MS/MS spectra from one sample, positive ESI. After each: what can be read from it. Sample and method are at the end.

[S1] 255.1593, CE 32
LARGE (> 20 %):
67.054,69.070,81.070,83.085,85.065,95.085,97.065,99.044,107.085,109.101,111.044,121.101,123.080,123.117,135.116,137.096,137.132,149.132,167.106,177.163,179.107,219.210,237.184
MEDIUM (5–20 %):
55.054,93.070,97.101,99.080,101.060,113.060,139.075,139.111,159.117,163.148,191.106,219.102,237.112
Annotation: Ion C14H23O4+, likely [M+H]+ of C14H22O4; structure open. The spectrum may be mixed. Observed at 212 s.
Fragment ions: 191.106 C12H15O2+ loss of C2H8O2; 179.107 C11H15O2+ loss of C3H8O2; 177.163 C13H21+ loss of CH2O4; 167.106 C10H15O2+ loss of C4H8O2; 163.148 C12H19+ loss of C2H4O4; 159.117 C12H15+ loss of C2H8O4; 149.132 C11H17+; 139.111 C9H15O+; 139.075 C8H11O2+; 137.132 C10H17+; 137.096 C9H13O+; 135.116 C10H15+; 113.060 C6H9O2+; 111.044 C6H7O2+; 109.101 C8H13+; 107.085 C8H11+; 101.060 C5H9O2+; 99.080 C6H11O+; 99.044 C5H7O2+; 97.101 C7H13+; 97.065 C6H9O+; 95.085 C7H11+; 93.070 C7H9+; 85.065 C5H9O+; 83.085 C6H11+; 81.070 C6H9+; 69.070 C5H9+; 67.054 C5H7+; 55.054 C4H7+

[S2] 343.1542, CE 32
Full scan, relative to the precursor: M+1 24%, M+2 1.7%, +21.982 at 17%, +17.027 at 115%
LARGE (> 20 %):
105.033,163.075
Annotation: Tentatively Di(propylene glycol) dibenzoate, CC(COCC(C)OC(=O)c1ccccc1)OC(=O)c1ccccc1 (C20H22O5, [M+H]+). Observed at 213 s.
Possible structures for C20H22O5 [M+H]+ (probability): 0.59 Di(propylene glycol) dibenzoate, CC(COCC(C)OC(=O)c1ccccc1)OC(=O)c1ccccc1; 0.11 2-(2-benzoyloxypropoxy)propyl benzoate, CC(COC(=O)c1ccccc1)OCC(C)OC(=O)c1ccccc1; 0.10 3-(3-benzoyloxypropoxy)propyl benzoate, O=C(OCCCOCCCOC(=O)c1ccccc1)c1ccccc1; 0.09 2-(1-benzoyloxypropan-2-yloxy)propyl benzoate, CC(COC(=O)c1ccccc1)OC(C)COC(=O)c1ccccc1; 0.11 not listed
Fragment ions: 163.075 C10H11O2+; 105.033 C7H5O+

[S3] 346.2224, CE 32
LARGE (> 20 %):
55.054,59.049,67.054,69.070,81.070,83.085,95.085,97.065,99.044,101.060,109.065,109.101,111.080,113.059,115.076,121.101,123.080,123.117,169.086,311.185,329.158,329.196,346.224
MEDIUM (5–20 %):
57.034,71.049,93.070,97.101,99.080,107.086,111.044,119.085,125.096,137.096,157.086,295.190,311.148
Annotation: Ion C17H32NO6+, likely [M+NH4]+ of C17H28O6; structure open. The spectrum may be mixed. Observed at 214 s.
Fragment ions: 346.224 C17H32NO6+ (precursor); 329.196 C17H29O6+ loss of NH3; 311.185 C17H27O5+ loss of H2O + NH3; 169.086 C9H13O3+; 157.086 C8H13O3+; 137.096 C9H13O+; 125.096 C8H13O+; 119.085 C9H11+; 115.076 C6H11O2+; 113.059 C6H9O2+; 111.080 C7H11O+; 111.044 C6H7O2+; 109.101 C8H13+; 109.065 C7H9O+; 107.086 C8H11+; 101.060 C5H9O2+; 99.080 C6H11O+; 99.044 C5H7O2+; 97.101 C7H13+; 97.065 C6H9O+; 95.085 C7H11+; 93.070 C7H9+; 83.085 C6H11+; 81.070 C6H9+; 71.049 C4H7O+; 69.070 C5H9+; 67.054 C5H7+; 59.049 C3H7O+; 57.034 C3H5O+; 55.054 C4H7+

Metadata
Sample origin: Mus musculus
Mass spectrometer: Thermo Q Exactive HF hybrid Orbitrap
Material: liver
Medium: standard chow diet
Data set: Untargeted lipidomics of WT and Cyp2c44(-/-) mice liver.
